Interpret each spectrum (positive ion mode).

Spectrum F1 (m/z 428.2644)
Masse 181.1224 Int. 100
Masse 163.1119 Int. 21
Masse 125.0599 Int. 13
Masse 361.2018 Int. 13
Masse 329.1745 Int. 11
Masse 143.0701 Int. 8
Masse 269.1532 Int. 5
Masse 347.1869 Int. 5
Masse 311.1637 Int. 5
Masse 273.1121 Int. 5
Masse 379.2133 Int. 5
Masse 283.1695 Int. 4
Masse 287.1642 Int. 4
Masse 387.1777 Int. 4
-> Fragments with one fitting formula: 163.1119 C11H15O+, 143.0701 C7H11O3+, 125.0599 C7H9O2+. RT 9.2 min.

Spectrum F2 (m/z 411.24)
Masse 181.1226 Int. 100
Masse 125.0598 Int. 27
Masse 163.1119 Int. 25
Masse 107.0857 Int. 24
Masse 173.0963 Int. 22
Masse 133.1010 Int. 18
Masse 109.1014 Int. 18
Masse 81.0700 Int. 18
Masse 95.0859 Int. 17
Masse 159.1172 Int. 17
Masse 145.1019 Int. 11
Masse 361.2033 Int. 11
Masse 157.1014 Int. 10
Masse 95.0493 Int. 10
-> Fragments with one fitting formula: 163.1119 C11H15O+, 159.1172 C12H15+, 125.0598 C7H9O2+, 109.1014 C8H13+, 107.0857 C8H11+, 95.0859 C7H11+, 95.0493 C6H7O+, 81.0700 C6H9+. RT 9.3 min.

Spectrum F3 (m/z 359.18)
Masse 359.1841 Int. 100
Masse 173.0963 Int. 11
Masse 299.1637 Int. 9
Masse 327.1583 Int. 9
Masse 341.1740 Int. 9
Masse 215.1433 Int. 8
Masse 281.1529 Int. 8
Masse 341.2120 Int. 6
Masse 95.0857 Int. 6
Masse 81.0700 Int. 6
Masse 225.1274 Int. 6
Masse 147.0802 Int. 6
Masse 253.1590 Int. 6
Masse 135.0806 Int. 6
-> Fragments with one fitting formula: 147.0802 C10H11O+, 135.0806 C9H11O+, 95.0857 C7H11+, 81.0700 C6H9+. RT 9.4 min.

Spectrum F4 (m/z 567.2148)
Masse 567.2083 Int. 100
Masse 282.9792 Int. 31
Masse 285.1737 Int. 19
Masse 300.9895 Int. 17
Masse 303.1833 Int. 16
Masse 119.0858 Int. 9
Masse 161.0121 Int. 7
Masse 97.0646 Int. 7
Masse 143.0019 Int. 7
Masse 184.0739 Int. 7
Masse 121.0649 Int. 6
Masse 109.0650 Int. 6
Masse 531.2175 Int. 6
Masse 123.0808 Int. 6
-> Fragments with one fitting formula: 123.0808 C8H11O+, 121.0649 C8H9O+, 119.0858 C9H11+, 109.0650 C7H9O+, 97.0646 C6H9O+. RT 9.6 min.

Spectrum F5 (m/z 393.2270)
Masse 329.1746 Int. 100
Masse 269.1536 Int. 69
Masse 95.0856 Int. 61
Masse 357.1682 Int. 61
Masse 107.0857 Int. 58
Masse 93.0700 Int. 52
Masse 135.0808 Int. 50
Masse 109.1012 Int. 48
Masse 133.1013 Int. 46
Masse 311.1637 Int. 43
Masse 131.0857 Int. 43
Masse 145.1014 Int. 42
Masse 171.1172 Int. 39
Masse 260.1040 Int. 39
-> Fragments with one fitting formula: 171.1172 C13H15+, 135.0808 C9H11O+, 131.0857 C10H11+, 109.1012 C8H13+, 107.0857 C8H11+, 95.0856 C7H11+, 93.0700 C7H9+. RT 9.6 min.

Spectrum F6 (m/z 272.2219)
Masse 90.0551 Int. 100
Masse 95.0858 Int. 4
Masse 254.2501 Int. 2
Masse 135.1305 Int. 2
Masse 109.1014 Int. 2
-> Fragments with one fitting formula: 90.0551 C3H8NO2+. RT 10.2 min.

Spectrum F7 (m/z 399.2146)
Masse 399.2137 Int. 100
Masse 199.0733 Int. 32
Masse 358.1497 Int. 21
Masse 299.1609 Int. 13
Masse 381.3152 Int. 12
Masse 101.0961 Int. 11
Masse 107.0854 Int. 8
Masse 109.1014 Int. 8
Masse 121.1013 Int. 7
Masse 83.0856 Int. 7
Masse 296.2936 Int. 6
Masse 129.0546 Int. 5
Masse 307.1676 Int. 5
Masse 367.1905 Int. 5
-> Fragments with one fitting formula: 129.0546 C6H9O3+, 121.1013 C9H13+, 109.1014 C8H13+, 107.0854 C8H11+, 101.0961 C6H13O+, 83.0856 C6H11+. RT 10.5 min.

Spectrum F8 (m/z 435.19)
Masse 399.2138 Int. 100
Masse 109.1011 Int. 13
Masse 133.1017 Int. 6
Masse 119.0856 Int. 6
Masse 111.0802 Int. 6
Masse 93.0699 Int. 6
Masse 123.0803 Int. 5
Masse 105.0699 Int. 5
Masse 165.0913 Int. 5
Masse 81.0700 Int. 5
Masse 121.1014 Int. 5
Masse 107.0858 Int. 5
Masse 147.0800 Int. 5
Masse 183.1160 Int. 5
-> Fragments with one fitting formula: 123.0803 C8H11O+, 119.0856 C9H11+, 111.0802 C7H11O+, 109.1011 C8H13+, 93.0699 C7H9+. RT 10.6 min.

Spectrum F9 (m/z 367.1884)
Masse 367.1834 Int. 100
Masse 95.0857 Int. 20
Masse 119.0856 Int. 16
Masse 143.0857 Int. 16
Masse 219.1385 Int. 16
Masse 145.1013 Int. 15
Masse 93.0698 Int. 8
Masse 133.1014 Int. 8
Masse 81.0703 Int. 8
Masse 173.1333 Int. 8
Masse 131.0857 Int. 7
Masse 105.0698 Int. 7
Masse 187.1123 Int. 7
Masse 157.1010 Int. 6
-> Fragments with one fitting formula: 173.1333 C13H17+, 143.0857 C11H11+, 131.0857 C10H11+, 119.0856 C9H11+, 105.0698 C8H9+, 95.0857 C7H11+, 93.0698 C7H9+, 81.0703 C6H9+. RT 10.6 min.

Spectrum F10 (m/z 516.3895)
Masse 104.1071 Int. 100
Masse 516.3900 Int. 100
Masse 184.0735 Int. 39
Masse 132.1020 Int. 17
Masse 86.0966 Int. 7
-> Fragments with one fitting formula: 132.1020 C6H14NO2+, 104.1071 C5H14NO+, 86.0966 C5H12N+. RT 10.7 min.

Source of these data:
Source given for the study: environmental samples
Mass spectrometer: Q Exactive
Sample metadata: material: seawater dissolved organic matter; extract: PPL solid-phase extraction, methanol elution; method: C18 reverse phase, positive ESI, Q Exactive
Data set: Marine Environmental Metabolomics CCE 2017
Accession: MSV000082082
